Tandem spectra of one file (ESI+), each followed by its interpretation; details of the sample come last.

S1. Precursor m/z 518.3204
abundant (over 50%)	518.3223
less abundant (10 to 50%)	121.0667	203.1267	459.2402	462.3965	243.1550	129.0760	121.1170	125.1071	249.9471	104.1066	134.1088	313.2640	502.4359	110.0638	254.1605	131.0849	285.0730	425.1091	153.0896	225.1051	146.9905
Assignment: Best ion formula, uncertain: C24H50NNaO7P+. A better scan would help confirm this. Eluted at 6.1 min.

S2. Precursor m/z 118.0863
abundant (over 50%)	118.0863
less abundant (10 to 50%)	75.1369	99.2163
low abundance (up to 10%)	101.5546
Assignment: Best ion formula, uncertain: C5H12NO2+. A better scan would help confirm this. Eluted at 5.9 min.

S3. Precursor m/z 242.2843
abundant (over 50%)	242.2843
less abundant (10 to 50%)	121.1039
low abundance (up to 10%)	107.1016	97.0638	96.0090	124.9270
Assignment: Best ion formula, uncertain: C16H36N+. Eluted at 6.2 min.

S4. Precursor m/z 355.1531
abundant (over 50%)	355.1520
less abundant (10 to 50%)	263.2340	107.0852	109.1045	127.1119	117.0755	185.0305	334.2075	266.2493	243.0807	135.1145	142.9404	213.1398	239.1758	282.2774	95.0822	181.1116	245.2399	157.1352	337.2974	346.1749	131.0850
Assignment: Best ion formula, uncertain: C21H23O5+. The call may need more than this one scan. Much of the strong signal is not assigned to this ion. Eluted at 6.0 min.

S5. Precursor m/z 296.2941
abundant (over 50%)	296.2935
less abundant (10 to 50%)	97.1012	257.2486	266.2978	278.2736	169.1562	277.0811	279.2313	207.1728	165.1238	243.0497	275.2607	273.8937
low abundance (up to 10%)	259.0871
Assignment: Best ion formula, uncertain: C19H38NO+. A better scan would help confirm this. Eluted at 6.0 min.

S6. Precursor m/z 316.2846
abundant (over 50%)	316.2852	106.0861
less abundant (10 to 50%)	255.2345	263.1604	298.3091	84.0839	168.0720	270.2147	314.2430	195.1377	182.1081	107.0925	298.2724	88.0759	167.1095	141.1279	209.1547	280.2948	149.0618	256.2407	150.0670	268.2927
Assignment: Ion formula C18H38NO3+; adduct and structure open. Much of the strong signal is not assigned to this ion. Eluted at 6.1 min.

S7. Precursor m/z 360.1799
abundant (over 50%)	163.0754 [C10H11O2+]
less abundant (10 to 50%)	105.0338 [C7H5O+]	164.0780
low abundance (up to 10%)	82.0941	279.1063	203.1266	135.9359
Assignment: Ion formula C20H26NO5+; adduct and structure open. A better scan would help confirm this. Estimated probability 0.91. Eluted at 6.2 min.

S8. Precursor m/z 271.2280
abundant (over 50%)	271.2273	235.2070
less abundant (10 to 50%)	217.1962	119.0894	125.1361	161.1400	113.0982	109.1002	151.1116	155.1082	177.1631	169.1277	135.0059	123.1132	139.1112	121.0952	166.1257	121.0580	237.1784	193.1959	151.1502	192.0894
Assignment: Ion formula C16H31O3+; adduct and structure open. A better scan would help confirm this. Much of the strong signal is not assigned to this ion. Eluted at 6.0 min.

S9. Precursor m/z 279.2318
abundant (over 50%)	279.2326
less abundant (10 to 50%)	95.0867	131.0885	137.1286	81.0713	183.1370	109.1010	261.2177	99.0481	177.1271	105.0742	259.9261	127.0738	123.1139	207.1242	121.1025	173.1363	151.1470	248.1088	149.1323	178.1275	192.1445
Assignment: Ion formula C18H31O2+; adduct and structure open. Eluted at 6.1 min.

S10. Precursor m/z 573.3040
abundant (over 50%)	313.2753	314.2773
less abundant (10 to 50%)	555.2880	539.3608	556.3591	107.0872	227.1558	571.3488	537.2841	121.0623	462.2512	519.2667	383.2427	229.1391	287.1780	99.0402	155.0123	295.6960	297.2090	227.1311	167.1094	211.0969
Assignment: Best ion formula, uncertain: C25H50O12P+. A better scan would help confirm this. Eluted at 5.9 min.

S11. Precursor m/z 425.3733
abundant (over 50%)	322.3108 [C21H40NO+]
less abundant (10 to 50%)	323.3143	425.3722 [C25H49N2O3+ precursor]
low abundance (up to 10%)	197.1143	324.3133	216.1847	282.1436	313.2252	420.1476	259.2022	365.1774	201.1454	319.2242	391.1875	397.2660	393.2624	329.2000	225.1140	179.1344	255.0296	283.2734	343.2662
Assignment: Likely formula C25H48N2O3 ([M+H]+, ion C25H49N2O3+). Likely class: Carboxylic acids and derivatives. Estimated probability 0.81. Eluted at 6.2 min.
Ranked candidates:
CCCCCCCCC=CCCCCCCCC(=O)NCCC[N+](C)(C)CC(=O)[O-] as [M+H]+ (45%)
CCCCCCCCC=CCCCCCCCC(=O)NCCC[N+](C)(C)CC(=O)O as [M]+ (16%)
something else (39%)

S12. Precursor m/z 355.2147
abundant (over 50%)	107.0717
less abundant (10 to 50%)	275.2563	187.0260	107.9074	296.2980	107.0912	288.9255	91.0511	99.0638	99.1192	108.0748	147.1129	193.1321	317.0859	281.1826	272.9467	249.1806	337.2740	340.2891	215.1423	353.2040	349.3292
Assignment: Best ion formula, uncertain: C16H35O6S+. A better scan would help confirm this. Much of the strong signal is not assigned to this ion. Eluted at 6.2 min.

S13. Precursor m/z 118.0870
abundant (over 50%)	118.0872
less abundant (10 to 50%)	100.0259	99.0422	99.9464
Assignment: Best ion formula, uncertain: C5H12NO2+. A better scan would help confirm this. Eluted at 6.0 min.

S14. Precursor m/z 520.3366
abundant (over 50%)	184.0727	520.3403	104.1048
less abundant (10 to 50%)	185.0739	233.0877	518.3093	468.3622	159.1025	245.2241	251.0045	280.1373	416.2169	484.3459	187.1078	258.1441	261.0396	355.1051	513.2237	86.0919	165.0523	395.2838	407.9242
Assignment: Ion formula C26H51NO7P+; adduct and structure open. A better scan would help confirm this. Eluted at 5.9 min.

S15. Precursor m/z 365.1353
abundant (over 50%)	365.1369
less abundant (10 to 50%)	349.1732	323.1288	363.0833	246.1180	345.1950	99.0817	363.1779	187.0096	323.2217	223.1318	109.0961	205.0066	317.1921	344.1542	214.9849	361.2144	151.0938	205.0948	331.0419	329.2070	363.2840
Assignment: Best ion formula, uncertain: C20H22NaO5+. A better scan would help confirm this. Much of the strong signal is not assigned to this ion. Eluted at 6.2 min.

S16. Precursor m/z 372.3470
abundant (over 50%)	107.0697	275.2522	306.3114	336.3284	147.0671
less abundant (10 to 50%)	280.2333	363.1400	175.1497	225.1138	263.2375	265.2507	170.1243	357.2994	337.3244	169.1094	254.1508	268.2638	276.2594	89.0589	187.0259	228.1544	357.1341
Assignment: Best ion formula, uncertain: C22H46NO3+. Much of the strong signal is not assigned to this ion. Eluted at 6.2 min.

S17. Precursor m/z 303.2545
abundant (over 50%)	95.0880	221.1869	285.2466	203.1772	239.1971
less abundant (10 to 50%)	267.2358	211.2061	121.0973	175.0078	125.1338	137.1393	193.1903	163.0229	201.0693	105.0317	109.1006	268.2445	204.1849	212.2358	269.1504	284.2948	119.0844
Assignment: Ion formula C17H35O4+; adduct and structure open. A better scan would help confirm this. Much of the strong signal is not assigned to this ion. Eluted at 6.1 min.

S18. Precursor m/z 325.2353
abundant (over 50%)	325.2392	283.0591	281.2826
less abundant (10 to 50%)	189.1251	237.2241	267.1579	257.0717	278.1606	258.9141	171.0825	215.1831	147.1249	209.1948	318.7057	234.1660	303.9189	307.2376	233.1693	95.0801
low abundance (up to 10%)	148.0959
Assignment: By mass alone: 147.1249 C5H15N4O+. No formula scored well. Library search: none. Eluted at 6.1 min.

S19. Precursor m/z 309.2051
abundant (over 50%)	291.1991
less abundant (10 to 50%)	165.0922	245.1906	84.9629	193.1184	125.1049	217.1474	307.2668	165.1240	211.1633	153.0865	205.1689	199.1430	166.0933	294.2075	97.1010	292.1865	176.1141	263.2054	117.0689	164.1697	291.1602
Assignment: Best ion formula, uncertain: C18H29O4+. Much of the strong signal is not assigned to this ion. Eluted at 6.0 min.

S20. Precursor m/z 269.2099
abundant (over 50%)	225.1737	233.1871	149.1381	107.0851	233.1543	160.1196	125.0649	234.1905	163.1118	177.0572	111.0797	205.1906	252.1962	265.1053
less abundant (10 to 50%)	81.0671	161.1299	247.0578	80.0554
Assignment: Ion formula C16H29O3+; adduct and structure open. A better scan would help confirm this. Much of the strong signal is not assigned to this ion. Eluted at 6.2 min.

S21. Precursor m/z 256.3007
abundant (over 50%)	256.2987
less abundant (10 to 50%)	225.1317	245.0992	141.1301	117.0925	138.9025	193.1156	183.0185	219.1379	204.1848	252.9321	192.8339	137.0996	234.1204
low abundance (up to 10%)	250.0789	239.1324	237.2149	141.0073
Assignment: Best ion formula, uncertain: C17H38N+. A better scan would help confirm this. Much of the strong signal is not assigned to this ion. Eluted at 6.1 min.

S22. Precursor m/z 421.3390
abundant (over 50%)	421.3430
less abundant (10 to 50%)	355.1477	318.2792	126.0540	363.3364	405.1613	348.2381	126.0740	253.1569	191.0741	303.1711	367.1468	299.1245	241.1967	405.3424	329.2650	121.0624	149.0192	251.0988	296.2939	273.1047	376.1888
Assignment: Best ion formula, uncertain: C23H46N2NaO3+. A better scan would help confirm this. Much of the strong signal is not assigned to this ion. Eluted at 6.0 min.

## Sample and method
Species named by the depositors: Homo sapiens
Instrument: maXis
Study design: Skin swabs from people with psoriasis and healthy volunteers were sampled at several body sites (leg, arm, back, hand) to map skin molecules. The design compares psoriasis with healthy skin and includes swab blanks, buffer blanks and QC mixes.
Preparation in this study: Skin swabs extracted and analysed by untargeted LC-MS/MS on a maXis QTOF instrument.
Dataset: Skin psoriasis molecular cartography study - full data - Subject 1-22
Keywords: Skin, Psoriasis
